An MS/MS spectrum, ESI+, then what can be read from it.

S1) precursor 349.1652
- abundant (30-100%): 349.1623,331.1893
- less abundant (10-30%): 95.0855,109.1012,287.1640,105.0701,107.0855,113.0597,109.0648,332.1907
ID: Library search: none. No formula scored well. Low-mass fragments fit 109.1012 C8H13+, 107.0855 C8H11+, 105.0701 C8H9+, 95.0855 C7H11+. Eluted at 8.5 min.

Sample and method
Source given for the study: environmental samples
MS platform: Q Exactive
Preparation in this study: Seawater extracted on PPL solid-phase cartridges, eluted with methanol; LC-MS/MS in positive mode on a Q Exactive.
Sample metadata: material: seawater dissolved organic matter; extract: PPL solid-phase extraction; method: positive mode
Dataset: Marine DOM Hawaii K-Bay Survey
